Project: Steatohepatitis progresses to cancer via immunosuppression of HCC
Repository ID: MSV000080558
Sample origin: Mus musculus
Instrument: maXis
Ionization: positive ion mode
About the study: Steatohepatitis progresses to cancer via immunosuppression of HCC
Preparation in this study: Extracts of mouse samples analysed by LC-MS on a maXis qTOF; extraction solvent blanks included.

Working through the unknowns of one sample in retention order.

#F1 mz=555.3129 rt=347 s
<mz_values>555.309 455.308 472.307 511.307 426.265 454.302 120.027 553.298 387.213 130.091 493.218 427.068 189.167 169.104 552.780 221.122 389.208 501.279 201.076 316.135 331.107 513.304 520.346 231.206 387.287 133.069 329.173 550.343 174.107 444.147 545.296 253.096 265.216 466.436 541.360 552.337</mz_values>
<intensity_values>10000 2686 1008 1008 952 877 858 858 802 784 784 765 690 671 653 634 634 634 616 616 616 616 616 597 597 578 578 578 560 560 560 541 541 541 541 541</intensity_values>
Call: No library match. Formula: undetermined. Mass differences fit C2H2O to 513.304, 3 H2O to 501.279, C12H20O10 to 231.206.

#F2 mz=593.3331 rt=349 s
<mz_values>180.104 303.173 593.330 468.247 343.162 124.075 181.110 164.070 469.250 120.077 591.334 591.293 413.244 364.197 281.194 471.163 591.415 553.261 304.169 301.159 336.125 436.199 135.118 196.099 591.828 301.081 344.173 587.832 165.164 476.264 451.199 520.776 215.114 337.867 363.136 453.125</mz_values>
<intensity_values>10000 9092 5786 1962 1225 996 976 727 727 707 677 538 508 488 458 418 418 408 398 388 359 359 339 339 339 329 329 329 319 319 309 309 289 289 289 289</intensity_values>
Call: C33H45N4O6+; most likely C33H44N4O6 as [M+H]+. No structure assigned. Likely class: Tetrapyrroles and derivatives.
Chance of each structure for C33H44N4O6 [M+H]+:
  Urobilinogen, CCC1=C(C)C(Cc2[nH]c(Cc3[nH]c(CC4NC(=O)C(C)=C4CC)c(C)c3CCC(=O)O)c(CCC(=O)O)c2C)NC1=O, p=0.47
  CCC1=C(C)C(Cc2[nH]c(Cc3[nH]c(CC4NC(=O)C(CC)=C4C)c(C)c3CCC(=O)O)c(CCC(=O)O)c2C)NC1=O, p=0.14
  other, p=0.39
Peaks:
  120.077 = C3H10N3O2+
  124.075 = C7H10NO+
  164.070 = C9H10NO2+
  303.173 = C22H23O+
  468.247 = C26H34N3O5+
  593.330 = C33H45N4O6+ precursor

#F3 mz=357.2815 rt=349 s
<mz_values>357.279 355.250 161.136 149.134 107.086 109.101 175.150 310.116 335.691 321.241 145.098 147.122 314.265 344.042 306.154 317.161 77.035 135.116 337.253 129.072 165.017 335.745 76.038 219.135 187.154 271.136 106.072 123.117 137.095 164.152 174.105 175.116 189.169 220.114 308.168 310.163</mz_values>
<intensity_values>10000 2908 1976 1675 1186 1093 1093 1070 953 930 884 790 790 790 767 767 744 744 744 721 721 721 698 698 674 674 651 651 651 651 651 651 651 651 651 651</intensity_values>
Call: Ion formula probably C24H37O2+. This scan alone may not settle the call.

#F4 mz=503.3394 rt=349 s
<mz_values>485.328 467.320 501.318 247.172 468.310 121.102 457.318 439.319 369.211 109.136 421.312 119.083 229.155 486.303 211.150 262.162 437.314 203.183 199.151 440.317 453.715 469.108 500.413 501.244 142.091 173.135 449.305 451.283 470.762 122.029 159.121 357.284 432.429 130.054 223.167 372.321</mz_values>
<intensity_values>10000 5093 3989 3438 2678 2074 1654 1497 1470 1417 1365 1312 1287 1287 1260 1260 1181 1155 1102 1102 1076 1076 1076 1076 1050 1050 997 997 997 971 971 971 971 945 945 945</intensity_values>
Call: Ion formula probably C30H47O6+.

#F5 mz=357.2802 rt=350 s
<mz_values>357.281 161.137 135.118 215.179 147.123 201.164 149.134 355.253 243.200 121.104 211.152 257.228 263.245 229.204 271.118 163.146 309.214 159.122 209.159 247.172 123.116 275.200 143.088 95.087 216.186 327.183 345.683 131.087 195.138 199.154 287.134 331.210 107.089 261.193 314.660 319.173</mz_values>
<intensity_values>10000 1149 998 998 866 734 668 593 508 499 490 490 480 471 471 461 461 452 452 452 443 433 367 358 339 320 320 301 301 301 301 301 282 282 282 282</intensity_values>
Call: Ion formula probably C24H37O2+.

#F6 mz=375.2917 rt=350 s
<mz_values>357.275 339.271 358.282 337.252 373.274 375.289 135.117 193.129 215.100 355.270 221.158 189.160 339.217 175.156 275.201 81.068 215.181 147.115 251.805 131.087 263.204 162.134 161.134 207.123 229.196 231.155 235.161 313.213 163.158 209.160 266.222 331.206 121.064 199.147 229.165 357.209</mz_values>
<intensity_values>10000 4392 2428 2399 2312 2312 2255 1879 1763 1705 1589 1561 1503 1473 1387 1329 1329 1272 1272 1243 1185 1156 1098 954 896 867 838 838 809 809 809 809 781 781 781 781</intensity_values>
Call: Ion formula probably C24H39O3+.

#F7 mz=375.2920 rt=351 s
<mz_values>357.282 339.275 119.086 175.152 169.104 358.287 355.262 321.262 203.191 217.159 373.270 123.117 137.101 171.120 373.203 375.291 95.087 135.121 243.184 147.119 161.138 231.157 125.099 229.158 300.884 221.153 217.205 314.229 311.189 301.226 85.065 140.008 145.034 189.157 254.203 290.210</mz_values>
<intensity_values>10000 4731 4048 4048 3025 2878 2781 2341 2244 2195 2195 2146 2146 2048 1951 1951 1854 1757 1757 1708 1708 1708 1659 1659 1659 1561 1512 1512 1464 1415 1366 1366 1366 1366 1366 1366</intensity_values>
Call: The ion is C24H39O3+. This scan alone may not settle the call. Some main peaks are unassigned, so the spectrum may be mixed.

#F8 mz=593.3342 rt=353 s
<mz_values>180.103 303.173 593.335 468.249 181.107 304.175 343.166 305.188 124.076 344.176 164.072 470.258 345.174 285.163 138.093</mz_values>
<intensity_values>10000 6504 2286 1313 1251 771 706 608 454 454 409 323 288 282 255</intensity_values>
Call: Tentatively Urobilinogen, CCC1=C(C)C(Cc2[nH]c(Cc3[nH]c(CC4NC(=O)C(C)=C4CC)c(C)c3CCC(=O)O)c(CCC(=O)O)c2C)NC1=O (C33H44N4O6, [M+H]+). Likely class: Tetrapyrroles and derivatives.
Chance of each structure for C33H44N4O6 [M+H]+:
  Urobilinogen, CCC1=C(C)C(Cc2[nH]c(Cc3[nH]c(CC4NC(=O)C(C)=C4CC)c(C)c3CCC(=O)O)c(CCC(=O)O)c2C)NC1=O, p=0.64
  CCC1=C(C)C(Cc2[nH]c(Cc3[nH]c(CC4NC(=O)C(CC)=C4C)c(C)c3CCC(=O)O)c(CCC(=O)O)c2C)NC1=O, p=0.06
  other, p=0.30
Peaks:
  124.076 = C7H10NO+
  164.072 = C9H10NO2+
  180.103 = C10H14NO2+
  344.176 = C22H22N3O+
  593.335 = C33H45N4O6+ precursor

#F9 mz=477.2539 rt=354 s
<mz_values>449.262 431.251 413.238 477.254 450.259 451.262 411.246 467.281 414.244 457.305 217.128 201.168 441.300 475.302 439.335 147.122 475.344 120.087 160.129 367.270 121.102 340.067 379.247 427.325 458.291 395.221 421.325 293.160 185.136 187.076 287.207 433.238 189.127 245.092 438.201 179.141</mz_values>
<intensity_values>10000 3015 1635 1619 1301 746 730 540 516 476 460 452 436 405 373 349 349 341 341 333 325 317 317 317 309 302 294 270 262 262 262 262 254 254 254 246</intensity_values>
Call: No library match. Formula: undetermined. Mass differences fit CO to 449.262, CH2O2 to 431.251, CH2O2 + H2O to 413.238.

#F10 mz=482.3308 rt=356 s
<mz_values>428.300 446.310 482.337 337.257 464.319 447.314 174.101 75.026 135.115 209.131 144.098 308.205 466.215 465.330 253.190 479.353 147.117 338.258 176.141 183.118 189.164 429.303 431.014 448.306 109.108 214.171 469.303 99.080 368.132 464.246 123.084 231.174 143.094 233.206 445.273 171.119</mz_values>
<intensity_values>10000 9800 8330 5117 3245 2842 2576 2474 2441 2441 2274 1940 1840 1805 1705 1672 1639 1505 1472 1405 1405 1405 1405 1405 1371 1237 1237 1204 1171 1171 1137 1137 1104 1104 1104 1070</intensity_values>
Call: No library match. Ranked ion formulas (unconfirmed): C27H48NO4S+ (79% of fragment height). The first would be C27H47NO4S as [M+H]+. Assuming C27H48NO4S+: fragment formulas: 464.319 C27H46NO3S+, 446.310 C27H44NO2S+, 428.300 C27H42NOS+, 337.257 C21H37OS+, 308.205 C18H30NOS+, 231.174 C16H23O+, 209.131 C16H17+, 189.164 C14H21+, 183.118 C14H15+, 171.119 C10H19S+, 147.117 C11H15+, 135.115 C10H15+, 99.080 C6H11O+, 75.026 C3H7S+. Mass differences fit H2O to 464.319, 2 H2O to 446.310, 3 H2O to 428.300.

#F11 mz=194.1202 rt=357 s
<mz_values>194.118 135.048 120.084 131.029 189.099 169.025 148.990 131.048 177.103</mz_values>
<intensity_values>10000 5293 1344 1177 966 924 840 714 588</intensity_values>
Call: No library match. Ranked ion formulas (unconfirmed): C8H20NO2S+ (38% of fragment height).

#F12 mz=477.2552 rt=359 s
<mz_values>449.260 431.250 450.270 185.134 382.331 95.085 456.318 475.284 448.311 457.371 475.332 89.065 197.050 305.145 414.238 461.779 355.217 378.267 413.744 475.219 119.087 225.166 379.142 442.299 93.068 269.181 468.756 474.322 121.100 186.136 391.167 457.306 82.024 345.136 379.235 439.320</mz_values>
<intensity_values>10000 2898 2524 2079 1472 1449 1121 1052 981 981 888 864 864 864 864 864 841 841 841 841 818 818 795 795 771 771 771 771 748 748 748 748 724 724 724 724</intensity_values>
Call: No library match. Formula: undetermined. Mass differences fit CO to 449.260, CH2O2 to 431.250.

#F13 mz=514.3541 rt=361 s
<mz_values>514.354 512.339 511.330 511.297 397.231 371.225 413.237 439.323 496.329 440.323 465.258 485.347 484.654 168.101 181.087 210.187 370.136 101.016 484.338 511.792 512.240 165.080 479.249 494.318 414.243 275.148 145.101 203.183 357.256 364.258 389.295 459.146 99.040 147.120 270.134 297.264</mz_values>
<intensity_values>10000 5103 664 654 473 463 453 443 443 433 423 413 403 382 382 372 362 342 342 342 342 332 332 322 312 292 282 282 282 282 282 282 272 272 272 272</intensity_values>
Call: Ion formula probably C31H48NO5+. Another ion of the same compound would help confirm this.

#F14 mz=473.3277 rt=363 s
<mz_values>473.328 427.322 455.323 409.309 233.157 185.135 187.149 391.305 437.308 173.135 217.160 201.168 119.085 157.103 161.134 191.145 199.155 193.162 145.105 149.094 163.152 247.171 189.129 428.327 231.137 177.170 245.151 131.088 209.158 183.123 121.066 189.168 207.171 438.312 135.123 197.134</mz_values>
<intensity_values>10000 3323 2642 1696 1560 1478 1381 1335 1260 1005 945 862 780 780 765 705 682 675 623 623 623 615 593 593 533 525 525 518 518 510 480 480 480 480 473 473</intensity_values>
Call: Ion formula probably C29H45O5+.

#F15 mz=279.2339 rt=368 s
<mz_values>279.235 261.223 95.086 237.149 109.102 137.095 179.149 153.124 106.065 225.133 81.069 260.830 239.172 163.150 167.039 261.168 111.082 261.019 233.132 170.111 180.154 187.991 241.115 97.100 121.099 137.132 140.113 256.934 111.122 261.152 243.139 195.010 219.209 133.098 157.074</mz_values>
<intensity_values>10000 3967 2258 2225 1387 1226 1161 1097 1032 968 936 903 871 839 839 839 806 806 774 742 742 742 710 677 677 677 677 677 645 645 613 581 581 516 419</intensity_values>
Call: Ion formula probably C18H31O2+.

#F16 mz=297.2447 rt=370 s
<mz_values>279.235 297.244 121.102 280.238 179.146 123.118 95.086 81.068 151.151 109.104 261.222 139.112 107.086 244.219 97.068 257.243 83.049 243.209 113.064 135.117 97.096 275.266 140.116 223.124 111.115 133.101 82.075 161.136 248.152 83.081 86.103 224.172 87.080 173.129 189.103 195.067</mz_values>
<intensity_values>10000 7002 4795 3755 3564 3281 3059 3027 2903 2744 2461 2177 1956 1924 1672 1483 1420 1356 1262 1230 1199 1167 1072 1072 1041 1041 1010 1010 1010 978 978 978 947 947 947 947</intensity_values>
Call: Ion formula probably C18H33O3+.
